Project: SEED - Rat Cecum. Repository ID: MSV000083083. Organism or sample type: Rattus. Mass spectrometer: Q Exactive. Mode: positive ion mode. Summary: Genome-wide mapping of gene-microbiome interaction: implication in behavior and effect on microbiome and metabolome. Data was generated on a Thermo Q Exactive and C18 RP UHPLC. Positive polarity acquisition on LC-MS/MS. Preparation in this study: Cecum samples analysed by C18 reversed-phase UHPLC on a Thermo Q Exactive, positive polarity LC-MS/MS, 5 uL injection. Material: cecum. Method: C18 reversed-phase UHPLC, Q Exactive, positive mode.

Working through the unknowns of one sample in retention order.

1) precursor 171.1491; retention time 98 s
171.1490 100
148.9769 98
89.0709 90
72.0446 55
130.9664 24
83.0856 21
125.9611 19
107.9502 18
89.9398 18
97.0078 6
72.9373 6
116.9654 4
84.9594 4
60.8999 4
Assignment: Tentative composition C9H19N2O+.

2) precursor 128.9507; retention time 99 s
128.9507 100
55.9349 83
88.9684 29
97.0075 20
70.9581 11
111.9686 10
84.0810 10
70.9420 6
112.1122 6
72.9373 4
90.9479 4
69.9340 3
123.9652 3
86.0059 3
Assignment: Reads as inorganic or metal-containing ion.

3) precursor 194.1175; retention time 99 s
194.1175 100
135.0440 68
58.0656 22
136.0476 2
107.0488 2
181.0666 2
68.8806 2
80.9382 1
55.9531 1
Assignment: Precursor loses C3H9N to 135.0440. [M]+ of C11H16NO2; best candidate, uncertain: (4-carboxyphenyl)methyl-trimethylazanium, C[N+](C)(C)Cc1ccc(C(=O)O)cc1.
Chance of each structure for C11H16NO2 [M]+: (4-carboxyphenyl)methyl-trimethylazanium, C[N+](C)(C)Cc1ccc(C(=O)O)cc1 58%; (3-carboxyphenyl)methyl-trimethylazanium, C[N+](C)(C)Cc1cccc(C(=O)O)c1 6%; none of these 36%

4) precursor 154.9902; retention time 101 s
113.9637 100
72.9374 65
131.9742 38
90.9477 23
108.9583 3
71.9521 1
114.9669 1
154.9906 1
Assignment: Reads as inorganic or metal-containing ion.

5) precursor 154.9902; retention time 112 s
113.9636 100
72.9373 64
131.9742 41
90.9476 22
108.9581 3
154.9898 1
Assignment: Reads as inorganic or metal-containing ion.

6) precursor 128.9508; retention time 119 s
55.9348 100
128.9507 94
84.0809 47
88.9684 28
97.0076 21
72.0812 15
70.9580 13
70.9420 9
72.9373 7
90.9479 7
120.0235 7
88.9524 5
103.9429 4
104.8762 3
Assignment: Reads as inorganic or metal-containing ion.

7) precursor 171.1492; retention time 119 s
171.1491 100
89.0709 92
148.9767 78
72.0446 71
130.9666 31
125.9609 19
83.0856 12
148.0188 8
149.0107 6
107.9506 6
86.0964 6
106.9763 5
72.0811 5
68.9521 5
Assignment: [M+H]+ of C9H18N2O; best candidate, uncertain: 3-Cyclohexyl-1,1-dimethylurea, CN(C)C(=O)NC1CCCCC1.
Chance of each structure for C9H18N2O [M+H]+: 3-Cyclohexyl-1,1-dimethylurea, CN(C)C(=O)NC1CCCCC1 58%; none of these 42%

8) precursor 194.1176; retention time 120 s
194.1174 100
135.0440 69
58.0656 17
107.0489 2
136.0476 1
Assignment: Precursor loses C3H9N to 135.0440. [M]+ of C11H16NO2; best candidate, uncertain: (4-carboxyphenyl)methyl-trimethylazanium, C[N+](C)(C)Cc1ccc(C(=O)O)cc1.
Chance of each structure for C11H16NO2 [M]+: (4-carboxyphenyl)methyl-trimethylazanium, C[N+](C)(C)Cc1ccc(C(=O)O)cc1 58%; (3-carboxyphenyl)methyl-trimethylazanium, C[N+](C)(C)Cc1cccc(C(=O)O)c1 6%; none of these 36%

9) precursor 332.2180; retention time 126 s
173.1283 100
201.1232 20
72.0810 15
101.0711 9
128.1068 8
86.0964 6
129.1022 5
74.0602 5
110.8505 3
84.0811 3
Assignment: Ion C15H30N3O5+, likely [M+H]+ of C15H29N3O5; structure open. Likely class: Carboxylic acids and derivatives.
Chance of each structure for C15H29N3O5 [M+H]+: Thr-Val-Leu, CC(C)CC(NC(=O)C(NC(=O)C(N)C(C)O)C(C)C)C(=O)O 21%; Thr-Val-Ile, CCC(C)C(NC(=O)C(NC(=O)C(N)C(C)O)C(C)C)C(=O)O 9%; none of these 70%

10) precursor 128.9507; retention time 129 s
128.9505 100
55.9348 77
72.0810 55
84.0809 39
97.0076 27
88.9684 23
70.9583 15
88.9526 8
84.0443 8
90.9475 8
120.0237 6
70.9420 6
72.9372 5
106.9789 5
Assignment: Reads as inorganic or metal-containing ion.

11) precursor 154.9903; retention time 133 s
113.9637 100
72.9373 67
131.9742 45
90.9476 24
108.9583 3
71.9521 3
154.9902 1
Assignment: Reads as inorganic or metal-containing ion.

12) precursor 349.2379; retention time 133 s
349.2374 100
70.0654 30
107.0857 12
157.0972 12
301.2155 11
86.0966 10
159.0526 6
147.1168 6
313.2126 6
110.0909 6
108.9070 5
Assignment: By mass alone: 157.0972 C7H13N2O2+, 147.1168 C11H15+, 107.0857 C8H11+, 86.0966 C5H12N+, 70.0654 C4H8N+. Formula: undetermined. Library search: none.

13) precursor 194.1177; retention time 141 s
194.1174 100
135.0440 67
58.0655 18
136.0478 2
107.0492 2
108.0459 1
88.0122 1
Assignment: Precursor loses C3H9N to 135.0440. [M]+ of C11H16NO2; best candidate, uncertain: (4-carboxyphenyl)methyl-trimethylazanium, C[N+](C)(C)Cc1ccc(C(=O)O)cc1.
Chance of each structure for C11H16NO2 [M]+: (4-carboxyphenyl)methyl-trimethylazanium, C[N+](C)(C)Cc1ccc(C(=O)O)cc1 58%; (3-carboxyphenyl)methyl-trimethylazanium, C[N+](C)(C)Cc1cccc(C(=O)O)c1 6%; none of these 36%

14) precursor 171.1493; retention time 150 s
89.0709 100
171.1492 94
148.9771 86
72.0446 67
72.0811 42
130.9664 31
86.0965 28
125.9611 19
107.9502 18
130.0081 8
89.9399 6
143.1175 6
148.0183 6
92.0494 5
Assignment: [M+H]+ of C9H18N2O; best candidate, uncertain: 3-Cyclohexyl-1,1-dimethylurea, CN(C)C(=O)NC1CCCCC1.
Chance of each structure for C9H18N2O [M+H]+: 3-Cyclohexyl-1,1-dimethylurea, CN(C)C(=O)NC1CCCCC1 58%; none of these 42%

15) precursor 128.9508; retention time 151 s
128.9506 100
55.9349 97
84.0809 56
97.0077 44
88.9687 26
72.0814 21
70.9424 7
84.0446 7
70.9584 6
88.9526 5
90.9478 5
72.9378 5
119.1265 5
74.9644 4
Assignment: Reads as inorganic or metal-containing ion.
